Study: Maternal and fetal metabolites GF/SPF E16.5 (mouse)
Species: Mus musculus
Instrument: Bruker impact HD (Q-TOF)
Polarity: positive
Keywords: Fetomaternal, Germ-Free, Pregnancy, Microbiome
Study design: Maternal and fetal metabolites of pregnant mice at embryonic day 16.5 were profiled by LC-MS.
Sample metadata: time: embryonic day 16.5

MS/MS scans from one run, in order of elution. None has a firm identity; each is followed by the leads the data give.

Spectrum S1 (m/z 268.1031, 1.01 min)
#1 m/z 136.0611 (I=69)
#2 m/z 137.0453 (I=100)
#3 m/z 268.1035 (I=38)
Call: [M+H]+ of C10H13N5O4, probably Adenosine, Nc1ncnc2c1ncn2C1OC(CO)C(O)C1O. Likely class: Purine nucleosides. Estimated probability 0.80.
Structure candidates for C10H13N5O4 [M+H]+, most likely first: Adenosine, Nc1ncnc2c1ncn2C1OC(CO)C(O)C1O 80%; not listed 20%
Peaks: 136.0611 = C5H6N5+ protonated adenine; 137.0453 = C5H5N4O+; 268.1035 = precursor

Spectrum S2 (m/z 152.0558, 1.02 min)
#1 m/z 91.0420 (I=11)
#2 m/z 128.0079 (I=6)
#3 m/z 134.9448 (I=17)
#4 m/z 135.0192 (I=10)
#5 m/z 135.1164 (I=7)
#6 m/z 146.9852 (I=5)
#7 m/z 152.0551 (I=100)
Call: Ion formula probably C5H6N5O+. A better scan would help confirm this.

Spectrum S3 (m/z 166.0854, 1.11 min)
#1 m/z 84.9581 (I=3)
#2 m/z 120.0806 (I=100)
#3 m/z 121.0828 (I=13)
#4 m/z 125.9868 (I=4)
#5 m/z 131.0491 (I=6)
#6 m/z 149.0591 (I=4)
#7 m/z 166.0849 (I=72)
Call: Ion formula probably C9H12NO2+. A better scan would help confirm this. Estimated probability 0.87.
Peaks: 120.0806 = C8H10N+; 131.0491 = C9H7O+; 149.0591 = C9H9O2+; 166.0849 = precursor

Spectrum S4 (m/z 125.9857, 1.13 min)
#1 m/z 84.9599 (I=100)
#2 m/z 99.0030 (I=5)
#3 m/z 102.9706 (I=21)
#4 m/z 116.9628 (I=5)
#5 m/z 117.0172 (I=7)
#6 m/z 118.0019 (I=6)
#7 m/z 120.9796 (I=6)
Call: Likely calcium adduct ion: CaC3H4NO2+. Estimated probability 0.65.

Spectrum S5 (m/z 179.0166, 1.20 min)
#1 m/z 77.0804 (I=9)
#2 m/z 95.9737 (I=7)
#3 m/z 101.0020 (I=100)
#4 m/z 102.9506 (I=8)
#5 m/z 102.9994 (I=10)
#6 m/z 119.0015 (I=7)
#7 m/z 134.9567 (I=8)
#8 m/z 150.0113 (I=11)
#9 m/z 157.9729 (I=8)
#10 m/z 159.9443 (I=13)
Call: Ion formula probably C4H12NaO2S2+. This spectrum alone may not be enough to confirm it. Estimated probability 0.59.
Peaks: 101.0020 = C2H6NaOS+

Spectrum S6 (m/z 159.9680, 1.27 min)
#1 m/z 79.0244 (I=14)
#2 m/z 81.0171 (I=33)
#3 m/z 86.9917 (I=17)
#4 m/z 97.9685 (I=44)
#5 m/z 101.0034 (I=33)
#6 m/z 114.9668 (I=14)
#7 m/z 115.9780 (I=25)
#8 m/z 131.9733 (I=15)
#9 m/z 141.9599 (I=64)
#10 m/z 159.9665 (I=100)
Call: Reads as inorganic or metal-containing ion. A better scan would help confirm this. Estimated probability 0.64.

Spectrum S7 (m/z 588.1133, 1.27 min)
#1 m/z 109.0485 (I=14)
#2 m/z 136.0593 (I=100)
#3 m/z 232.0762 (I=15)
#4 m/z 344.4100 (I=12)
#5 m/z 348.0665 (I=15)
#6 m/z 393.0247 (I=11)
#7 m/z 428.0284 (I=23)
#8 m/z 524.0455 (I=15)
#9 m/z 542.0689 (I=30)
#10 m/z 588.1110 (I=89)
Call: [M+H]+ of C17H27N5O14P2; a weak lead is CCOC1OC(COP(=O)(O)OP(=O)(O)OCC2OC(n3cnc4c(N)ncnc43)C(O)C2O)C(O)C1O or something close to it. A better scan would help confirm this. Estimated probability 0.54.
Structure candidates for C17H27N5O14P2 [M+H]+, most likely first: CCOC1OC(COP(=O)(O)OP(=O)(O)OCC2OC(n3cnc4c(N)ncnc43)C(O)C2O)C(O)C1O 54%; not listed 46%
Peaks: 109.0485 = C3H9O4+; 136.0593 = C4H10NO4+; 524.0455 = C16H20N3O13P2+; 542.0689 = C15H22N5O13P2+; 588.1110 = precursor

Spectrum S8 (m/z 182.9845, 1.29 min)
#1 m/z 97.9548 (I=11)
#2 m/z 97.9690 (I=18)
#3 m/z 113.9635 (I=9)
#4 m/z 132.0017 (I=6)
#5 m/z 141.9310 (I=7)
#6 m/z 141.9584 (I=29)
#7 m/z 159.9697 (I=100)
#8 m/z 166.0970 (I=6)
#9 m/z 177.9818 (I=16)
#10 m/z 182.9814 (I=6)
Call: Reads as inorganic or metal-containing ion. Estimated probability 0.80.

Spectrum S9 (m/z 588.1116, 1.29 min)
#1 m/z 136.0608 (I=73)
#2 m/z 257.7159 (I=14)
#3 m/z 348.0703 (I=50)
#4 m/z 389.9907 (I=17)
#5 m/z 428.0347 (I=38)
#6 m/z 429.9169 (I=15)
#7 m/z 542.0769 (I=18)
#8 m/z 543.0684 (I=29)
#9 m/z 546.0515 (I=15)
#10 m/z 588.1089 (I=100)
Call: Composition C17H28N5O14P2+; not identified further. A better scan would help confirm this.

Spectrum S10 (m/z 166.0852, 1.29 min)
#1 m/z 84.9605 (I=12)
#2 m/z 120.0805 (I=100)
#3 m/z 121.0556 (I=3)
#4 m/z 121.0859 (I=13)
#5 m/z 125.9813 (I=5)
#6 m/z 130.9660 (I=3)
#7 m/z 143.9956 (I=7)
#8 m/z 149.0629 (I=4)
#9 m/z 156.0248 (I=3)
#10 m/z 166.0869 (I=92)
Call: Ion formula probably C9H12NO2+. A better scan would help confirm this. Estimated probability 0.78.
Structure candidates, most likely first: Cinnamic acid, O=C(O)C=Cc1ccccc1 as [M+NH4]+ 21%; Phenylalanine, NC(Cc1ccccc1)C(=O)O as [M+H]+ 5%; not listed 74%
Peaks: 120.0805 = C8H10N+; 166.0869 = precursor

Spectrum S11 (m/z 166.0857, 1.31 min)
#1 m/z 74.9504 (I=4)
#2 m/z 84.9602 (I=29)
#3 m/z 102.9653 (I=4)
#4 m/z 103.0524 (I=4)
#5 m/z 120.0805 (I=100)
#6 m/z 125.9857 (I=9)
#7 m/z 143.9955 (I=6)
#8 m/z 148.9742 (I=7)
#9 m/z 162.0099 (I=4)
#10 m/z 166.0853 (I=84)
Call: Tentatively Phenylalanine, NC(Cc1ccccc1)C(=O)O (C9H11NO2, [M+H]+). A better scan would help confirm this. Estimated probability 0.64.
Structure candidates for C9H11NO2 [M+H]+, most likely first: Phenylalanine, NC(Cc1ccccc1)C(=O)O 64%; not listed 36%
Peaks: 120.0805 = C8H10N+; 166.0853 = precursor

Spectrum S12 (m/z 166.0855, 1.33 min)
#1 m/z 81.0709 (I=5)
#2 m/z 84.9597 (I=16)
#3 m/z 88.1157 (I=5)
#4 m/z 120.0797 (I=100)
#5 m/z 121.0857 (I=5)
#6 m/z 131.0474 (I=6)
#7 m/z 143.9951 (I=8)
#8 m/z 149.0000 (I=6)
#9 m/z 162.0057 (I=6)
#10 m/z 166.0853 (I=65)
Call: Ion formula probably C9H12NO2+. This spectrum alone may not be enough to confirm it. Estimated probability 0.59.
Peaks: 120.0797 = C8H10N+; 131.0474 = C9H7O+; 166.0853 = precursor

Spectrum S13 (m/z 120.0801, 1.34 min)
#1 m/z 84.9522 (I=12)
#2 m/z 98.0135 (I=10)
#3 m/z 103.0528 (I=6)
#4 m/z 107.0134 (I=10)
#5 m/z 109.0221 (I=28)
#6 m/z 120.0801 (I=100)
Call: Ion formula probably C8H10N+. A better scan would help confirm this.

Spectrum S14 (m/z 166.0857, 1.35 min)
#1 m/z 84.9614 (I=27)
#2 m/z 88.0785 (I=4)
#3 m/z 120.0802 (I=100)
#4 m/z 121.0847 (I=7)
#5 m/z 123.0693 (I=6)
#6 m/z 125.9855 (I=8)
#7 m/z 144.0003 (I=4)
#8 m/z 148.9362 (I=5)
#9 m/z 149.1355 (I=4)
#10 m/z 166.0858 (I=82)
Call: Ion formula probably C9H12NO2+. This spectrum alone may not be enough to confirm it. Estimated probability 0.60.
Structure candidates for C9H11NO2 [M+H]+, most likely first: Phenylalanine, NC(Cc1ccccc1)C(=O)O 49%; not listed 51%
Peaks: 120.0802 = C8H10N+; 166.0858 = precursor

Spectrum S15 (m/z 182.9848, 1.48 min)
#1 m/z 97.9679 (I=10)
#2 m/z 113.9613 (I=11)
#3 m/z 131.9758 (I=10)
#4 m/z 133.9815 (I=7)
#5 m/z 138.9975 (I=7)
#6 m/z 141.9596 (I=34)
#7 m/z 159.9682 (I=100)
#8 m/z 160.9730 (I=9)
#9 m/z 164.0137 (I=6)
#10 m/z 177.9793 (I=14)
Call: Reads as inorganic or metal-containing ion. Estimated probability 0.80.

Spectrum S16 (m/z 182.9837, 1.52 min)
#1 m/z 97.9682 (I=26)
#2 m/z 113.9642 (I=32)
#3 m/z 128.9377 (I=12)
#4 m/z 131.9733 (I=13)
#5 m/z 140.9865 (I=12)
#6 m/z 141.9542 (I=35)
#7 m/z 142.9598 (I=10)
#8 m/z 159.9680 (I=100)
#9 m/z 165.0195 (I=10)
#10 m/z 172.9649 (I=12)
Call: Reads as inorganic or metal-containing ion. Estimated probability 0.80.

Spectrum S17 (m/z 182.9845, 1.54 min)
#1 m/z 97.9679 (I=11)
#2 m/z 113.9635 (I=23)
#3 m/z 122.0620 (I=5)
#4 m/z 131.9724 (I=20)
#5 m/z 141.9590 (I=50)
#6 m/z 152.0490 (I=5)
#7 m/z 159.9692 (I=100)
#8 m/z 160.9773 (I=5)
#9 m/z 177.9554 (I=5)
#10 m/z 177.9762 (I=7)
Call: Reads as inorganic or metal-containing ion. Estimated probability 0.80.

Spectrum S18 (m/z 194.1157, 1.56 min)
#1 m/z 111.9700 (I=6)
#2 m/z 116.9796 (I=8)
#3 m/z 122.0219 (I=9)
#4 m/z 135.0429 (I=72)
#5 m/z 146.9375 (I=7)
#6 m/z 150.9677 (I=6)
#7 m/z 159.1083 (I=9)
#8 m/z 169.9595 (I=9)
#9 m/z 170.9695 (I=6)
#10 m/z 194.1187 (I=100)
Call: Losses from the precursor: C3H9N to 135.0429.

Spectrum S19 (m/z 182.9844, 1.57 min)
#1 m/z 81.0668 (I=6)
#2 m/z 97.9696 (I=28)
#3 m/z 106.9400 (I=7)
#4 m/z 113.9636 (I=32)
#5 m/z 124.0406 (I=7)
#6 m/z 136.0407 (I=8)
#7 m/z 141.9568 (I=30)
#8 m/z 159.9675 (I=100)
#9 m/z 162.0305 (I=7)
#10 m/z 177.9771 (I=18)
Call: Reads as inorganic or metal-containing ion. Estimated probability 0.80.

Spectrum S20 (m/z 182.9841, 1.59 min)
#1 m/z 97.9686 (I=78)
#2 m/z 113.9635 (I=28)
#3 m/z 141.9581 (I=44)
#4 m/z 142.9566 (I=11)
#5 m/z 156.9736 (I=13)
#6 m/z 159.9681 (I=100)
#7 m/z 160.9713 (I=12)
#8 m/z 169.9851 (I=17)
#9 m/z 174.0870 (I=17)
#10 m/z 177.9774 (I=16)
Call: Reads as inorganic or metal-containing ion. Estimated probability 0.80.

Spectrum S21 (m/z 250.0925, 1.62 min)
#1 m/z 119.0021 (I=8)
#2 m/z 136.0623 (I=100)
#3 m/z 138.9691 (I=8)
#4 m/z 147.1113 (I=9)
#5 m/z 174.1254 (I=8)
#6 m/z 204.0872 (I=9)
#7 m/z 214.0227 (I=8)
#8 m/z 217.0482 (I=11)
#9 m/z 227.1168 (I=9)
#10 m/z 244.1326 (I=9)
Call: By mass alone: 147.1113 C6H15N2O2+. Tentative formulas, best first: C10H12N5O3+ (score 0.12, explains 44%).

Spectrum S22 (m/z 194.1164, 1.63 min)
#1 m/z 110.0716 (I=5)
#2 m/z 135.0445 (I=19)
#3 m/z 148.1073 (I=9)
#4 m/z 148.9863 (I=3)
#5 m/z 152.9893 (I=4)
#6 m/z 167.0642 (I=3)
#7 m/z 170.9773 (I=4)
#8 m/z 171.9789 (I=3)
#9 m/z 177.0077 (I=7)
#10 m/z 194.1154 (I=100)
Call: Ion formula probably C11H16NO2+.

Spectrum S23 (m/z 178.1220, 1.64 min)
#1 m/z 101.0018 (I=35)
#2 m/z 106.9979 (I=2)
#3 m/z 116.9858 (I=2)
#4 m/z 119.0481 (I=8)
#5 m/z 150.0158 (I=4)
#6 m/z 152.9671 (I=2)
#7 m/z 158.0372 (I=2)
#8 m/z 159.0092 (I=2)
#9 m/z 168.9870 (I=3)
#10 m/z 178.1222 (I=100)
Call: Composition C11H16NO+; not identified further. A better scan would help confirm this.

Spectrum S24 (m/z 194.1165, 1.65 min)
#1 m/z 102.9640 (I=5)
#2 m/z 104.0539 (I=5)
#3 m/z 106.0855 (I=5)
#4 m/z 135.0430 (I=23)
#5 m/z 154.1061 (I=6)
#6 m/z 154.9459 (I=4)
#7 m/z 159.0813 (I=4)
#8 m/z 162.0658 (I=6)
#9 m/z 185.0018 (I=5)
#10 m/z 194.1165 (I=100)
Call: Ion C11H16NO2+, likely [M+H]+ of C11H15NO2; structure open.

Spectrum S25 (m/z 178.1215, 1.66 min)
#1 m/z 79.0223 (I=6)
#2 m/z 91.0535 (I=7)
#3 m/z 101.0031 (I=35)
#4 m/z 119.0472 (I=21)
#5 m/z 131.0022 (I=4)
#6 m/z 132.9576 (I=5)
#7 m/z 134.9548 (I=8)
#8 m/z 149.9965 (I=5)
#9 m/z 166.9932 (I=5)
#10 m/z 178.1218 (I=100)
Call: Composition C11H16NO+; not identified further. A better scan would help confirm this.

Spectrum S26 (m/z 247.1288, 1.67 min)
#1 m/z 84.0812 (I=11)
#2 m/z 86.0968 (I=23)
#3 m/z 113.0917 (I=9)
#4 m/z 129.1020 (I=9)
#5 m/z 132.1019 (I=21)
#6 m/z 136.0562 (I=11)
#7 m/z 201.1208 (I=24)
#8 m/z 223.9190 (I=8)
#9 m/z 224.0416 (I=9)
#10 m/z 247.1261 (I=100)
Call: Ion C10H19N2O5+, likely [M+H]+ of C10H18N2O5; structure open.

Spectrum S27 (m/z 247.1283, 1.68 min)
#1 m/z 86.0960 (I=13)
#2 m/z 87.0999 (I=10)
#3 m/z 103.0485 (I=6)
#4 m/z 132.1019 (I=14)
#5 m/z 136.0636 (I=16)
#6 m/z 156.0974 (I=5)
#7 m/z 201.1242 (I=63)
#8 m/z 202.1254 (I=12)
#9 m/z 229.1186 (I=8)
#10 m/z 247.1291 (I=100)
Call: Ion formula probably C10H19N2O5+.

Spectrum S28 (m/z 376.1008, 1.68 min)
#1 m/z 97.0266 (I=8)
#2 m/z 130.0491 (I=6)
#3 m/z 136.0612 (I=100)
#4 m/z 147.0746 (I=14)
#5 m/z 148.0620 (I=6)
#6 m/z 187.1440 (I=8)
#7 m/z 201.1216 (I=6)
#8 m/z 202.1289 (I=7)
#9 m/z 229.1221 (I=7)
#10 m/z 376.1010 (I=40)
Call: By mass alone: 130.0491 C5H8NO3+.

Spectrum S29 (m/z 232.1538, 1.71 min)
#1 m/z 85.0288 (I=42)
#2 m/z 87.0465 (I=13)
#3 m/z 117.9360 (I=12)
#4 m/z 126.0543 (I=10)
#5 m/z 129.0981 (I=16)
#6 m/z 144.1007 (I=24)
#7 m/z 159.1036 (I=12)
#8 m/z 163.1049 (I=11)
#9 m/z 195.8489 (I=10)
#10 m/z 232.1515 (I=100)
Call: Composition C11H22NO4+; not identified further.

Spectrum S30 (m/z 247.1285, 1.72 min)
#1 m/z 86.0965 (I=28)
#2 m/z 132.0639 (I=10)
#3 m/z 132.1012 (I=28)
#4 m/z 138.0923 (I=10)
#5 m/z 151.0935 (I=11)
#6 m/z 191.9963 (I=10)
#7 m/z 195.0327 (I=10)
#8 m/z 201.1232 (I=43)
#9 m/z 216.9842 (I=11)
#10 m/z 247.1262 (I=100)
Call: Ion C10H19N2O5+, likely [M+H]+ of C10H18N2O5; structure open.
